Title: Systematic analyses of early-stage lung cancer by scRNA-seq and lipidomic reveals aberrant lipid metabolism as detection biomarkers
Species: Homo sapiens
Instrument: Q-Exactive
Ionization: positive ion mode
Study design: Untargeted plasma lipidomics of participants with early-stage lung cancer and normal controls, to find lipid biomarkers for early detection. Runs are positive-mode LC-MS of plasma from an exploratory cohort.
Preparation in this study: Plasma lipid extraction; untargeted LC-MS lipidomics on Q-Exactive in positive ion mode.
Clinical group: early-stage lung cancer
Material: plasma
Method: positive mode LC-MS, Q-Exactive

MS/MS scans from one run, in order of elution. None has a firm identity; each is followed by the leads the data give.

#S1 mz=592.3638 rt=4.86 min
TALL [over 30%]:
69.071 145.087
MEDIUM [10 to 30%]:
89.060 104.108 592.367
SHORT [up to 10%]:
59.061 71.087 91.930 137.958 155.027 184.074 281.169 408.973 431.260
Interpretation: Small ions: 104.108 C5H14NO+, 89.060 C4H9O2+, 71.087 C5H11+, 69.071 C5H9+, 59.061 C2H7N2+. No formula scored well. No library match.

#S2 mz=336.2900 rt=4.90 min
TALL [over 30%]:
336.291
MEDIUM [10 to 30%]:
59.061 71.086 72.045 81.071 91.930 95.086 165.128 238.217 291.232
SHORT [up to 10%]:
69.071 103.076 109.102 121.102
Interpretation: Losses from the precursor: C2H7N to 291.232. Small ions: 121.102 C9H13+, 109.102 C8H13+, 95.086 C7H11+, 81.071 C6H9+, 72.045 C3H6NO+, 71.086 C5H11+, 69.071 C5H9+, 59.061 C2H7N2+. No formula scored well. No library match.

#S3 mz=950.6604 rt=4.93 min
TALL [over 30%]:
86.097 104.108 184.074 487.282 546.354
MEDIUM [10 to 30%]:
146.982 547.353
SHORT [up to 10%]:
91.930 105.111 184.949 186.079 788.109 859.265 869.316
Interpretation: Small ions: 104.108 C5H14NO+, 86.097 C5H12N+. Often a marker: 104.108 (choline); isomers are possible. No formula scored well. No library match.

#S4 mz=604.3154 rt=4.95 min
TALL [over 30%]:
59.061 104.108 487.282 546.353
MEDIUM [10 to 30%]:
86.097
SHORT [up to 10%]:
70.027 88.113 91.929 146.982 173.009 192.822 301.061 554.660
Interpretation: Small ions: 104.108 C5H14NO+, 88.113 C5H14N+, 86.097 C5H12N+, 59.061 C2H7N2+. Often a marker: 104.108 (choline), 86.097 (leucine or isoleucine immonium); isomers are possible. No formula scored well. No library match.

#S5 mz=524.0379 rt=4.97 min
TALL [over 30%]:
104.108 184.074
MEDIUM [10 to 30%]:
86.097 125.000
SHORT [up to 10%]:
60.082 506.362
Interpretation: Small ions: 104.108 C5H14NO+, 86.097 C5H12N+, 60.082 C3H10N+. Often a marker: 104.108 (choline); isomers are possible. No formula scored well. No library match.

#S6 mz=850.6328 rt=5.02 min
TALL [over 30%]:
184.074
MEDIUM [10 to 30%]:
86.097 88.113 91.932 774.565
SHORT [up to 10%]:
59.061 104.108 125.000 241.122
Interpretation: Composition C49H89NO8P+; not identified further. Likely class: Glycerophospholipids. A better scan would help confirm this.
Assigned peaks: 86.097 C5H12N+; 88.113 C5H14N+; 125.000 C2H6O4P+; 774.565 C46H79O7P+•

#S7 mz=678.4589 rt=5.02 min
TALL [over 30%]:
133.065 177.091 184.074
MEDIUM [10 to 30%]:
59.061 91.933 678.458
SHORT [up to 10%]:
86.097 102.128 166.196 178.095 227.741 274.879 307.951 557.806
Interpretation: Small ions: 102.128 C6H16N+, 59.061 C2H7N2+. No formula scored well. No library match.

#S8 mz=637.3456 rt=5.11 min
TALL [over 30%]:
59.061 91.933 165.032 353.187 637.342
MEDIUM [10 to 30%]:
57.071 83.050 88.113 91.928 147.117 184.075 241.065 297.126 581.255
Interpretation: Small ions: 147.117 C11H15+, 88.113 C5H14N+, 59.061 C2H7N2+, 57.071 C4H9+. No formula scored well. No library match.

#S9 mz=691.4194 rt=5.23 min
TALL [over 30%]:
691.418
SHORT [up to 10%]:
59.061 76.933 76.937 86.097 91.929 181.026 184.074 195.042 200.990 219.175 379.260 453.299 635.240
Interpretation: Small ions: 86.097 C5H12N+, 59.061 C2H7N2+. No formula scored well. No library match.

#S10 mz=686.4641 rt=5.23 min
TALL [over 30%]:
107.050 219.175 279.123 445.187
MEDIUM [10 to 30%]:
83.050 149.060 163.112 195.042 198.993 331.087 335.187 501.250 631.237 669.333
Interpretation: C40H64NO8+; most likely C40H60O8 as [M+NH4]+. No structure assigned. Likely class: Benzene and substituted derivatives.
Assigned peaks: 83.050 C5H7O+; 107.050 C7H7O+; 149.060 C9H9O2+; 163.112 C11H15O+; 219.175 C15H23O+; 279.123 C15H19O5+; 335.187 C19H27O5+; 445.187 C24H29O8+; 501.250 C28H37O8+
Possible structures for C40H60O8 [M+NH4]+ (probability): CC(C)(C)c1cc(CCC(=O)OCC2(COC(=O)CCc3cc(C(C)(C)C)c(O)c(C(C)(C)C)c3)COCOC2)cc(C(C)(C)C)c1O (in silico) 19%; CC(COC=O)(COC(=O)CCc1cc(C(C)(C)C)c(O)c(C(C)(C)C)c1)COC(=O)CCc1cc(C(C)(C)C)c(O)c(C(C)(C)C)c1 5%; not listed 76%

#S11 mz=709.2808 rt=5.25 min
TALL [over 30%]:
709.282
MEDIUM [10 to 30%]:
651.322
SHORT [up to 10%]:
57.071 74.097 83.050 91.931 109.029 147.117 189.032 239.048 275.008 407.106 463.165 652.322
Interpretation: Small ions: 74.097 C4H12N+, 57.071 C4H9+. No formula scored well. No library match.

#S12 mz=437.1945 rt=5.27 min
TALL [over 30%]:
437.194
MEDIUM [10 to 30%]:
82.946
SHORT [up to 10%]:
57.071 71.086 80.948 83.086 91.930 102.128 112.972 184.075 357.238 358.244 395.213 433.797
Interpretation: Losses from the precursor: SO3 to 357.238. Small ions: 102.128 C6H16N+, 83.086 C6H11+, 71.086 C5H11+, 57.071 C4H9+. No formula scored well. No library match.

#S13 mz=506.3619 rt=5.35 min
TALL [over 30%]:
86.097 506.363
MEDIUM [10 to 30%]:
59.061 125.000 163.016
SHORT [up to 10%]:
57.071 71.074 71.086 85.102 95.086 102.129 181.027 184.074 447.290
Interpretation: Tentative composition C26H53NO6P+. Likely class: Glycerophospholipids. A better scan would help confirm this.
Assigned peaks: 57.071 C4H9+; 71.086 C5H11+; 85.102 C6H13+; 86.097 C5H12N+; 95.086 C7H11+; 102.129 C6H16N+; 125.000 C2H6O4P+; 163.016 C5H8O4P+; 181.027 C5H10O5P+; 447.290 C23H44O6P+; 506.363 C26H53NO6P+ precursor

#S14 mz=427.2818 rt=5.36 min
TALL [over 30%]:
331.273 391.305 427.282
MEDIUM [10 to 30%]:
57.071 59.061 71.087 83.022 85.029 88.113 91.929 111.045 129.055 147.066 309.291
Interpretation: Losses from the precursor: HCl to 391.305. Small ions: 88.113 C5H14N+, 85.029 C4H5O2+, 71.087 C5H11+, 59.061 C2H7N2+, 57.071 C4H9+. No formula scored well. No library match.

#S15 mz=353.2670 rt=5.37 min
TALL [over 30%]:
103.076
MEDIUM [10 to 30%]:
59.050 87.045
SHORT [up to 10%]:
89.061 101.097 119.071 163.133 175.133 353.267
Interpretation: Small ions: 87.045 C4H7O2+, 59.050 C3H7O+. Ranked ion formulas (unconfirmed): C21H37O4+ (score 0.48, explains 100%). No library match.
